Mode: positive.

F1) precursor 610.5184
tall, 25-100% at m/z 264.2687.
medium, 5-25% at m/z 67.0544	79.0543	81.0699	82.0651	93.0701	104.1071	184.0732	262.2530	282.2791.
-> Tentative composition C40H68NO3+. tR 3.9 min.
Peak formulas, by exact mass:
67.0544 C5H7+
79.0543 C6H7+
81.0699 C6H9+
82.0651 C5H8N+
93.0701 C7H9+
104.1071 C5H14NO+
262.2530 C18H32N+
264.2687 C18H34N+
282.2791 C18H36NO+

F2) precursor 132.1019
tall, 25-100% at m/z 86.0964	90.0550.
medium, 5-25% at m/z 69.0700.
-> Tentatively Leucine, CC(C)CC(N)C(=O)O or a related isomer (C6H13NO2, [M+H]+). Likely class: Carboxylic acids and derivatives. tR 3.9 min.
Structure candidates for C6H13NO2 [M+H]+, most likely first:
Leucine, CC(C)CC(N)C(=O)O 55%
Isoleucine, CCC(C)C(N)C(=O)O 6%
something else 39%
Peak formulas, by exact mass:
69.0700 C5H9+ (CH5NO2 lost)
86.0964 C5H12N+ (CH2O2 lost)
90.0550 C3H8NO2+ (C3H6 lost)

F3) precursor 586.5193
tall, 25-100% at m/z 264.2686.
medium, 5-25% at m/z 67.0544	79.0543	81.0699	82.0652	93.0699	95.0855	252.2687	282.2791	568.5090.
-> Tentatively the lipid Cer 38:5;O2 (C38H67NO3, [M+H]+). tR 3.9 min.
Peak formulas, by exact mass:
67.0544 C5H7+
79.0543 C6H7+
81.0699 C6H9+
82.0652 C5H8N+
93.0699 C7H9+
95.0855 C7H11+
252.2687 C17H34N+
264.2686 C18H34N+
282.2791 C18H36NO+
568.5090 C38H66NO2+ (H2O lost)

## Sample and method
Organism or sample type: Mus musculus
Instrument: Q Exactive
Distance from anus: 25 cm
Health: Chagas disease
Method: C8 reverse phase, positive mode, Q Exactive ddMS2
Setting: jejunum
Time: 89 days post infection
Material: small intestine tissue
Treatment: Trypanosoma cruzi infection
Project: Mice GIMap Small-Intestine Positive
Accession: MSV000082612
